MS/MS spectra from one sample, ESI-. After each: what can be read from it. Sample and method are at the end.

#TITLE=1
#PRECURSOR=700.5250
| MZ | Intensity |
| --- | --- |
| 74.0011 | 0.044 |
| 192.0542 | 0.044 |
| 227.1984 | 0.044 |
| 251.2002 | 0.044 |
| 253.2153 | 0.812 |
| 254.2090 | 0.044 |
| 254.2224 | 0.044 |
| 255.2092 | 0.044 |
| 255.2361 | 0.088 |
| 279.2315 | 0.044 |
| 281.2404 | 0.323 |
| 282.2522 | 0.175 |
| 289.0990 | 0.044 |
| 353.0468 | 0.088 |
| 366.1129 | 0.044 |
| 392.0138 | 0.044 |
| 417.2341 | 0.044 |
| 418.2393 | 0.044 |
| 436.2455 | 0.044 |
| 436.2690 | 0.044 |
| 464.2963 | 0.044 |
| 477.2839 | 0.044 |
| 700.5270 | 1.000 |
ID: Likely the lipid PE O-34:2 (C39H76NO7P, [M-H]-). A better scan would help confirm this. (p = 0.75). tR 118 s.
Assigned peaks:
- m/z 251.2002 C16H27O2-
- m/z 253.2153 C16H29O2-
- m/z 279.2315 C18H31O2-
- m/z 289.0990 C16H18O3P-
- m/z 436.2455 C20H39NO7P-
- m/z 700.5270 precursor

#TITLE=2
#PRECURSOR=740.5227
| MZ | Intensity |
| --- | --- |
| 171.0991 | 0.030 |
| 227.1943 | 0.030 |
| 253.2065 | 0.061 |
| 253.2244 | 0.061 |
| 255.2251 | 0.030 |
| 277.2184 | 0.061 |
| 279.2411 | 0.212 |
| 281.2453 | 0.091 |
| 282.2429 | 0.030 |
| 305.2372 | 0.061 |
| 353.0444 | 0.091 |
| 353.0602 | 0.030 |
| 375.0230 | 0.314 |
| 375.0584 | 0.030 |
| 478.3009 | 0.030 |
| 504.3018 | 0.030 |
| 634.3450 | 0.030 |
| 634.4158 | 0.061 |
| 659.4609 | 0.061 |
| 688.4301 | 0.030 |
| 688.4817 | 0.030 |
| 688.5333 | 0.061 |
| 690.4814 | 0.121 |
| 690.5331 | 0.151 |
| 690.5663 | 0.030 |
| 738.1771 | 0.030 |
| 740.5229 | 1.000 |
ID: Best ion formula, uncertain: C41H75NO8P-. tR 120 s.

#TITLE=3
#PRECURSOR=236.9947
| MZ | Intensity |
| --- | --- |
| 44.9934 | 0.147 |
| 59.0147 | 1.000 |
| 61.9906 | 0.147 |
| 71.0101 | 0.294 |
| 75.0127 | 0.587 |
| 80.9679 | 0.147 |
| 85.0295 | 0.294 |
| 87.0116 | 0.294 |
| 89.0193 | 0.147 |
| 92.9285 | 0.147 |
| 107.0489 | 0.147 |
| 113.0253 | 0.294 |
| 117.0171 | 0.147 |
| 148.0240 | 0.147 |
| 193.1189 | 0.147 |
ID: Small ions: 59.0147 C2H3O2-. The spectrum may be mixed. tR 122 s.

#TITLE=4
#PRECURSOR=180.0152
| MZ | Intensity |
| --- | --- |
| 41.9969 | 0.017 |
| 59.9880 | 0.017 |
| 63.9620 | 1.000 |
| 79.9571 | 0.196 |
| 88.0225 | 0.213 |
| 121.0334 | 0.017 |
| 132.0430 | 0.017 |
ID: Tentative formulas, best first: C5H10NO2S2- 0.51. Top candidate: [M-H]- of C5H11NO2S2. tR 116 s.

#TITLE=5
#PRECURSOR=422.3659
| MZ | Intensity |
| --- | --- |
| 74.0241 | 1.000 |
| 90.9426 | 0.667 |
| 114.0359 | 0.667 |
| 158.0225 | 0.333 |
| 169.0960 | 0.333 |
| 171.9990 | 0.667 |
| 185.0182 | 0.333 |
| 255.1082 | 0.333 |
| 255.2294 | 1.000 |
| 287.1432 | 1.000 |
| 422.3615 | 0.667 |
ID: Best ion formula, uncertain: C26H48NO3-. A better scan would help confirm this. Much of the strong signal is not assigned to this ion. The spectrum may be mixed. tR 118 s.

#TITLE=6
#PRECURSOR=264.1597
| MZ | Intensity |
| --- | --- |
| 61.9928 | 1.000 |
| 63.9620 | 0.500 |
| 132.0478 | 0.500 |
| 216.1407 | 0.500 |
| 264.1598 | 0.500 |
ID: Best ion formula, uncertain: C15H22NO3-. tR 118 s.

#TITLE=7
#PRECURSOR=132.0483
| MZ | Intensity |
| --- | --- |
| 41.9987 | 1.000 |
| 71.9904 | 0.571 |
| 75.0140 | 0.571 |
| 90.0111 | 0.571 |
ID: Best ion formula, uncertain: C5H10NOS-. (p = 0.51). tR 108 s.
Assigned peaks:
- m/z 41.9987 CNO- (C4H10S lost)
- m/z 71.9904 C2H2NS- (C3H8O lost)

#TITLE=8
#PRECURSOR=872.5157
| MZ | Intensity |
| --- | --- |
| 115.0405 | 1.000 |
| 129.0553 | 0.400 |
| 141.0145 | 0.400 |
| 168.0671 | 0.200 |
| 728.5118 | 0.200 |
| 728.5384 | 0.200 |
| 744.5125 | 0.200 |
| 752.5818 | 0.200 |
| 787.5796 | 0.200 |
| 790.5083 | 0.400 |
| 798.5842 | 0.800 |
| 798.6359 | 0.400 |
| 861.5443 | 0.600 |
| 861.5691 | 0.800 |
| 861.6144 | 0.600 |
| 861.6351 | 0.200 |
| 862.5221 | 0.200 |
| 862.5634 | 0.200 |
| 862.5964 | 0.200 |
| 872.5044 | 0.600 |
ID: Small ions: 168.0671 C8H10NO3-, 115.0405 C5H7O3-. The spectrum may be mixed. tR 113 s.

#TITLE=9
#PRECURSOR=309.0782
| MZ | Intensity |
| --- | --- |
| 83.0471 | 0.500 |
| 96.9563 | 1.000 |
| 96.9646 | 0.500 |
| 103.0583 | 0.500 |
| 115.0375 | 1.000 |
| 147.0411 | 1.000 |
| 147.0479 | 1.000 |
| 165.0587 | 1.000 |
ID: Best ion formula, uncertain: C18H13O5-. A better scan would help confirm this. Much of the strong signal is not assigned to this ion. The spectrum may be mixed. tR 121 s.

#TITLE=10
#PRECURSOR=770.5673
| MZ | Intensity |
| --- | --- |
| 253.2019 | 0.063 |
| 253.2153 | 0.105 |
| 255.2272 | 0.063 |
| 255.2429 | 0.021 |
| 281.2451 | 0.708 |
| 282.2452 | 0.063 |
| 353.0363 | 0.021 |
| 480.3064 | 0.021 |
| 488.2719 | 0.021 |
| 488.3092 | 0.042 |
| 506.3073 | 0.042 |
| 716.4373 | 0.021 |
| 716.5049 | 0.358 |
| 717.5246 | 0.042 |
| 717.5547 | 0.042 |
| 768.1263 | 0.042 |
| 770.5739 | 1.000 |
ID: Best ion formula, uncertain: C43H81NO8P-. tR 106 s.

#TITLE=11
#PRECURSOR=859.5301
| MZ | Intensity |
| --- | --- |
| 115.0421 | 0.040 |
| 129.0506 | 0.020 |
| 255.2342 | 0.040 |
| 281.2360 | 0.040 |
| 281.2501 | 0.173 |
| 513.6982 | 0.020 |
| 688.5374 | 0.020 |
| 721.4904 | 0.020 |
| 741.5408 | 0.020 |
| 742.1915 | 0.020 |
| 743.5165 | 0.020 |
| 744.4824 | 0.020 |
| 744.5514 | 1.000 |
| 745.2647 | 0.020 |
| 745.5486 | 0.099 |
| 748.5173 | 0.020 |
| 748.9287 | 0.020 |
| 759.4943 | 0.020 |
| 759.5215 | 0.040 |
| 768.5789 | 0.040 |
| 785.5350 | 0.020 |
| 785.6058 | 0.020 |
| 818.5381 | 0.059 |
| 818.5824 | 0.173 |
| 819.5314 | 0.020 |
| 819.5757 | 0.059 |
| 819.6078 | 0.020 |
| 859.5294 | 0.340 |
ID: Best ion formula, uncertain: C45H80O13P-. Much of the strong signal is not assigned to this ion. tR 113 s.

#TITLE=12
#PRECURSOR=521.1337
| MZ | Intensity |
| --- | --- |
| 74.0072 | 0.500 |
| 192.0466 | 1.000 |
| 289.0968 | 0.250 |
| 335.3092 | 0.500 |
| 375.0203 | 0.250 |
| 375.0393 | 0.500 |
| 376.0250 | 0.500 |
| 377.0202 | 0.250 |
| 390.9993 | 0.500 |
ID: Tentative formulas, best first: C25H30ClN2O4S2- 0.12; C22H25N4O9S- 0.09. The spectrum may be mixed. tR 121 s.

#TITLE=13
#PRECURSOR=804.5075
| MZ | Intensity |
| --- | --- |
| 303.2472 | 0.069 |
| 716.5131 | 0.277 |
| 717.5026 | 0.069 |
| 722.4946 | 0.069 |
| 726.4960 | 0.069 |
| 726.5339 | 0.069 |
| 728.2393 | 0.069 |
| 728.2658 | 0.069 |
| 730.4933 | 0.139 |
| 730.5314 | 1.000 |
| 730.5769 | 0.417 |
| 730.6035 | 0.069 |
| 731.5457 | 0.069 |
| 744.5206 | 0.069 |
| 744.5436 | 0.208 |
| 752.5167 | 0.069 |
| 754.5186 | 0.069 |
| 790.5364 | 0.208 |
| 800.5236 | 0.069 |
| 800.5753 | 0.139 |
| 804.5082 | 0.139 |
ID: Best ion formula, uncertain: C41H75NO12P-. This ion alone may not settle the call. Much of the strong signal is not assigned to this ion. The spectrum may be mixed. tR 111 s.

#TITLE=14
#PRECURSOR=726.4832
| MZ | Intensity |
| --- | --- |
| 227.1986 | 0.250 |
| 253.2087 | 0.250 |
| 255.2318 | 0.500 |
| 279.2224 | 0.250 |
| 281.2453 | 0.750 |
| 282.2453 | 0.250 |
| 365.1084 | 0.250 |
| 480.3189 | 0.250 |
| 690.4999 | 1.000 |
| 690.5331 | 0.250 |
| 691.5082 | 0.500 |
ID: Composition C37H74ClNO8P-; not identified further. This ion alone may not settle the call. tR 121 s.

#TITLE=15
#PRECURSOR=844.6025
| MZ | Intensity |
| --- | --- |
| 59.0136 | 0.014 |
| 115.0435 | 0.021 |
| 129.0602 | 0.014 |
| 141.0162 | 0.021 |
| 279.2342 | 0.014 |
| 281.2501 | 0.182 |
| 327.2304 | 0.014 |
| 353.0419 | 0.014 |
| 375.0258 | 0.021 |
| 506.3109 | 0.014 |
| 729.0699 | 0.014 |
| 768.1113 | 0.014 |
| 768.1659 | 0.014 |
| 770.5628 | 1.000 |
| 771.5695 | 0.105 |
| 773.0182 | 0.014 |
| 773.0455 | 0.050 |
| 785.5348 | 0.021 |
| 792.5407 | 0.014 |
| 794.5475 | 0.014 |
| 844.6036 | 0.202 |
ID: Best ion formula, uncertain: C46H85NO10P-. What was isolated is the M+2 isotope of that ion. tR 102 s.

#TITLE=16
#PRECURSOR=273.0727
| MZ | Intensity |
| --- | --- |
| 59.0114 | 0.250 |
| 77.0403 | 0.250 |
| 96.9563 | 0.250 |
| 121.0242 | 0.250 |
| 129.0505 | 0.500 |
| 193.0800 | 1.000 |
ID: Composition C10H13N2O7-; not identified further. This ion alone may not settle the call. Much of the strong signal is not assigned to this ion. tR 112 s.

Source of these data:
Species: Homo sapiens
Instrument: ABI Sciex 6600 TripleTOF
Strain: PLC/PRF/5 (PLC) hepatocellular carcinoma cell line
Genotype: circLARP2 knockout
Material: Cultured cells
Run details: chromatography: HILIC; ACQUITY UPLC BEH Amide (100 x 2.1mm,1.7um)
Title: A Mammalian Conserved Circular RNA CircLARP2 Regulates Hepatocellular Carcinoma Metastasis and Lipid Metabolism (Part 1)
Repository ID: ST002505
